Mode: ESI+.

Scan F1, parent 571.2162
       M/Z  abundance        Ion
   69.0696          9    C5H9+
  149.0232        100  C8H5O3+
  167.0334          3
  193.0492         10 C10H9O4+
  199.0750          7 C13H11O2+
  217.0857         41 C13H13O3+
  235.0963          5 C13H15O4+
  269.0654         16 C12H13O7+
  359.0756          2
  383.1120         17 C21H19O7+
  401.1223         11 C21H21O8+
  427.1380          8 C23H23O8+
-> Tentative composition C30H35O11+. Confidence 0.51. It comes off at 1050 s.

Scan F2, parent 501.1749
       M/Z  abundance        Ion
   61.9377          3
   86.0956          3
  111.1476          3
  121.1002          2
  132.0797          3
  138.9888          3
  149.0231        100  C8H5O3+
  150.0249          7
  163.0387         23  C9H7O3+
  164.0413          9
  181.0450          2
  189.0542         29 C11H9O3+
  193.0494         26 C10H9O4+
  194.0516          3
  218.7934          3
  221.0437          6 C11H9O5+
  224.0453          3
  233.0791          8
  239.0510          9
  255.0832          3
  255.1575          3
  287.1826         19
  297.9374          3
  325.2386          3
  341.0654         27 C18H13O7+
  353.1565         10
  359.0724          5
  371.2223          4
  385.0893          7
  385.1827         52
  415.1353          7
  416.1417         29
  417.1418          9
  427.9680          3
  429.2797          6
  447.2303          3
-> Tentative composition C26H29O10+. Confidence 0.69. It comes off at 1027 s.

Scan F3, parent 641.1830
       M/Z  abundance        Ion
   69.0692          6    C5H9+
   99.0065          6  C4H3O3+
  122.0702          6
  131.8311          6
  149.0234         69  C8H5O3+
  149.1925          5
  163.0382          6  C9H7O3+
  172.2048          6
  172.9149          6
  189.0532         12
  193.0495         44 C10H9O4+
  207.0630         15 C9H12NaO4+
  217.0856         31 C13H13O3+
  223.9994          7
  235.1313          6
  257.9519          5
  283.0787         10 C11H16NaO7+
  291.0443          5
  305.0619         15 C13H14NaO7+
  346.8806          6
  349.0892          6 C15H18NaO8+
  351.1424         19 C18H23O7+
  359.0745         15 C18H15O8+
  373.1209         12 C27H17O2+
  396.6648          5
  434.4592          6
  504.4663          6
  510.6573          6
  525.1316         12
  526.1852          6
  539.1508         12 C26H28NaO11+
  560.8776          8
  569.1920          5
  583.1777         80 C28H32NaO12+ (C2H2O2 lost)
  622.1092          6
  641.1846        100 C30H34NaO14+ precursor
-> Likely formula C30H34O14 ([M+Na]+, ion C30H34NaO14+). Confidence 0.79. It comes off at 1033 s.

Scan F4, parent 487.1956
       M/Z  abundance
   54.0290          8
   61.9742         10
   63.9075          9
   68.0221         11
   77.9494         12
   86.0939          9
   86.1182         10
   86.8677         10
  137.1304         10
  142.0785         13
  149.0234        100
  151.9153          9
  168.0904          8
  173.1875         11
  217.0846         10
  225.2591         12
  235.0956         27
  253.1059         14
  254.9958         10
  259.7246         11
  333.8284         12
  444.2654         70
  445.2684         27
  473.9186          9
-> Ion formula C26H31O9+; adduct and structure open. This scan alone may not settle the call. It comes off at 1043 s.

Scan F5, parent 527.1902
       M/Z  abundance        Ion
   69.0696          6    C5H9+
   83.0487          2
  127.0752          2
  149.0232        100  C8H5O3+
  185.0587          2
  193.0493         38 C10H9O4+
  199.0749          3
  203.0699          8 C12H11O3+
  217.0857         39 C13H13O3+
  221.0811          2
  235.0942          2
  261.1122          5 C15H17O4+
  293.1009          3
  341.0651         21 C18H13O7+
  359.0758         33 C18H15O8+
  383.1109          4 C21H19O7+
  401.1220          3
  427.1373          4
-> Tentative composition C28H31O10+. Confidence 0.69. It comes off at 1034 s.

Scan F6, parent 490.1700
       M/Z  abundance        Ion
   69.0694         11    C5H9+
   95.0849          6   C7H11+
  104.1066         36
  116.0349          6
  128.8386          5
  132.1010         12
  135.0324          7
  149.0232        100  C8H5O3+
  151.0265          6
  155.0504          5
  156.1326          6
  161.0952          7 C11H13O+
  163.0385         14  C9H7O3+
  210.8779          6
  217.0851          7 C13H13O3+
  221.0442         34 C11H9O5+
  235.0958         33 C13H15O4+
  249.1122          8 C14H17O4+
  257.7497          5
  281.1025          5 C14H17O6+
  307.1155         18
  336.2469          6
  338.1401          5
  389.3601          6
  392.0009          7
  401.1251         11 C24H19NO5+•
  415.1387         65 C22H23O8+ (C2H5NO2 lost)
  416.4453          6
  443.2601          6
  476.9380          6
-> Tentative composition C24H28NO10+. Confidence 0.64. It comes off at 1041 s.

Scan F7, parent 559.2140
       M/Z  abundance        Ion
   69.0696          3    C5H9+
  138.9995          1
  149.0231          8  C8H5O3+
  167.0335          2  C8H7O4+
  171.0046          1
  217.0855          9 C13H13O3+
  221.0798          1
  225.0733          7 C9H14NaO5+
  235.0962          1
  239.0520          2 C9H12NaO6+
  249.0757         10 C13H13O5+
  250.0786          1
  253.1067          3 C13H17O5+
  257.0786          9 C13H14NaO4+
  267.0856          6 C13H15O6+
  271.1536          1
  289.0676          1
  293.1346          1
  321.1693          5 C18H25O5+
  322.1736          1
  335.1487         21 C18H23O6+
  336.1525          4
  357.1317          5 C20H21O6+
  373.0877          4 C17H18NaO8+
  375.1414         22 C18H24NaO7+
  376.1439          4
  459.1627         10 C22H28NaO9+
  460.1647          2
  473.1415         43 C22H26NaO10+ (C5H10O lost)
  474.1442          8
  559.2147        100 C27H36NaO11+ precursor
-> Likely formula C27H36O11 ([M+Na]+, ion C27H36NaO11+). Confidence 0.86. It comes off at 1036 s.

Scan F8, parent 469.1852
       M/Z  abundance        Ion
   69.0697         14    C5H9+
  149.0234        100  C8H5O3+
  150.0267          9
  167.0340          4
  199.0754          3
  217.0860         37 C13H13O3+
  218.0895          6
  235.0966          8 C13H15O4+
  253.1072          3
  383.1129          8 C21H19O7+ (C5H10O lost)
  384.1162          2
  401.1232          5 C21H21O8+ (C5H8 lost)
-> Tentative composition C26H29O8+. Confidence 0.58. It comes off at 1042 s.

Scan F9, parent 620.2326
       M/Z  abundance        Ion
   69.0697          6    C5H9+
  149.0231        100  C8H5O3+
  167.0331          3
  185.0591          5 C12H9O2+
  193.0493          9 C10H9O4+
  203.0698          5 C12H11O3+
  217.0856         33 C13H13O3+
  235.0962         12 C13H15O4+
  249.0753         14 C13H13O5+
  253.1057          5
  267.0856          9 C13H15O6+
  269.0649         17 C12H13O7+
  289.1440          5
  335.1488         18 C18H23O6+
  337.1273         12 C17H21O7+
  359.0752          4
  383.1120         62 C21H19O7+
  401.1224         40 C21H21O8+
  427.1375          8 C23H23O8+
  527.1898          3
-> Likely formula C30H34O13 ([M+NH4]+, ion C30H38NO13+). Confidence 0.88. It comes off at 1035 s.

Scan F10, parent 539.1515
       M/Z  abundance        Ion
   69.0695          2
  117.0544          1
  149.0231          8  C8H5O3+
  157.0466          1
  163.0388          2  C9H7O3+
  171.0050         10
  172.0084          1
  184.0730          1
  193.0499          1
  195.0626         15 C8H12NaO4+
  196.0655          1
  207.0649          1
  217.0859          4 C13H13O3+
  235.0960          6 C13H15O4+
  236.1007          1
  257.0782         19 C13H14NaO4+
  258.0822          3
  281.0994         44 C12H18NaO6+
  282.1031          5
  283.0813          2 C13H15O7+
  305.0630          8 C13H14NaO7+
  306.0662          1
  351.1428          3 C18H23O7+
  352.1471          1
  367.1360         24
  368.1402          4
  373.1256          7 C18H22NaO7+
  374.1279          1
  423.1038          1
  453.1722          9
  454.1760          2
  539.1507        100 C26H28NaO11+ precursor
-> Likely formula C26H28O11 ([M+Na]+, ion C26H28NaO11+). Confidence 0.85. It comes off at 1024 s.
Ranked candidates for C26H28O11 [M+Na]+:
- O=C1OCCOCCOCCOC(=O)c2ccccc2C(=O)OCCOCCOC(=O)c2ccccc21 (in silico) 10%
- none of these 90%

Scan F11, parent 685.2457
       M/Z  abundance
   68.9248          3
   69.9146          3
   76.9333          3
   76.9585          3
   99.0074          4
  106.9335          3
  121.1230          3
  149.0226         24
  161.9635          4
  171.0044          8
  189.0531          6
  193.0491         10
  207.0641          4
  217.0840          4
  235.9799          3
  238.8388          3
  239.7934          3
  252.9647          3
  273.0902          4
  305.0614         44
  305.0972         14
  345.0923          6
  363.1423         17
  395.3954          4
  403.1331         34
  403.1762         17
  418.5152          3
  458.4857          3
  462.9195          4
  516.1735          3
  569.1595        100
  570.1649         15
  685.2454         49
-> Tentative composition C33H42NaO14+. It comes off at 1051 s.

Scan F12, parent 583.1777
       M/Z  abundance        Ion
   69.0700          4    C5H9+
   82.9489          3
  101.0594         26  C5H9O2+
  149.0232         19  C8H5O3+
  193.0495         25 C10H9O4+
  207.0650          4 C11H11O4+
  217.0861          5 C13H13O3+
  235.2170          3
  279.1225         17 C15H19O5+
  280.1293          4 C15H20O5+•
  281.8905          3
  305.0638          8
  315.7440          3
  330.2927          3
  332.2223          3
  351.1428          3 C18H23O7+
  373.1235         10
  387.0721          2
  407.0357          5 C19H12NaO9+
  539.1475          2
  583.1785        100 C28H32NaO12+ precursor
-> Likely formula C28H32O12 ([M+Na]+, ion C28H32NaO12+). Confidence 0.86. It comes off at 1031 s.

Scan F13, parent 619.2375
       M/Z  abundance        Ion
   59.0489          4   C3H7O+
   69.0697          5    C5H9+
  149.0233        100  C8H5O3+
  189.0545          8 C11H9O3+
  193.0495          7 C10H9O4+
  207.0654          5 C11H11O4+
  217.0855         19 C13H13O3+
  235.0961         10 C13H15O4+
  253.1072          2
  269.0653         13 C12H13O7+
  337.1283          4
  359.0753          3
  383.1125         25 C21H19O7+
  401.1229         17 C21H21O8+
  427.1385          8 C23H23O8+
  519.3095          3
-> Tentative composition C31H39O13+. Confidence 0.76. It comes off at 1024 s.

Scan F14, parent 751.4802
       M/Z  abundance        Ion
  149.0228          3
  371.2364          3
  385.2187          3
  443.2572          3
  621.4170          3
  679.4592        100 C33H68NaO12+ (C3H4O2 lost)
  680.4622         31
  751.4805         74 C36H72NaO14+ precursor
-> Likely formula C36H72O14 ([M+Na]+, ion C36H72NaO14+). Likely class: Organooxygen compounds. Another ion of the same compound would help confirm this. Confidence 0.88. It comes off at 1056 s.

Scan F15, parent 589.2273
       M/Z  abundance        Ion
   69.0696         10    C5H9+
  149.0233        100  C8H5O3+
  167.0344          8  C8H7O4+
  193.0498          9 C10H9O4+
  199.0748          3
  217.0859         41 C13H13O3+
  235.0959         14 C13H15O4+
  253.1071         22 C13H17O5+
  269.0655         17 C12H13O7+
  321.1698         14 C18H25O5+
  337.1291          7
  359.0765          3
  383.1136         21
  401.1222         13 C21H21O8+
  427.1367          4
-> Likely formula C30H36O12 ([M+H]+, ion C30H37O12+). Confidence 0.80. It comes off at 1047 s.

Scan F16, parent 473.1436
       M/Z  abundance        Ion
   66.9290          5
   69.0692         11    C5H9+
   93.0687          7
   94.8901          4
   95.0849          4
  107.0850          6   C8H11+
  109.1002          5   C8H13+
  133.1010          4
  145.1008          4  C11H13+
  146.8794          4
  149.0231        100  C8H5O3+
  150.0259          6
  158.8828          4
  163.0386         33  C9H7O3+
  163.0752          4
  173.0956          4
  182.8337          4
  193.0477          8
  201.1073          4
  206.8345          4
  217.0853         15 C13H13O3+
  221.0442         31 C11H9O5+
  235.0950         14
  235.1284          4
  243.1304          4
  245.9179          4
  249.1097         11
  250.0730          8
  304.7516          4
  307.9517          6
  324.0909          8
  359.0769          5
  387.1039          6
  402.8481          4
  415.1377         38 C22H23O8+ (C2H2O2 lost)
  473.1370         31
-> Tentative composition C24H25O10+. Confidence 0.72. It comes off at 1040 s.
Ranked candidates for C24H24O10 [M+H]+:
- O=C1OCCOCCOC(=O)c2ccc(cc2)C(=O)OCCOCCOC(=O)c2ccc1cc2 41%
- O=C1OCCOCCOC(=O)c2ccccc2C(=O)OCCOCCOC(=O)c2ccccc21 10%
- none of these 49%

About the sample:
Source given for the study: environmental samples
Mass spectrometer: Q Exactive
Preparation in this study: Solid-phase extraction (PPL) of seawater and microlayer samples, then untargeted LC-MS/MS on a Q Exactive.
Extract: solid-phase extraction (PPL)
Material: dissolved organic matter
Setting: seaspray mesocosm
Data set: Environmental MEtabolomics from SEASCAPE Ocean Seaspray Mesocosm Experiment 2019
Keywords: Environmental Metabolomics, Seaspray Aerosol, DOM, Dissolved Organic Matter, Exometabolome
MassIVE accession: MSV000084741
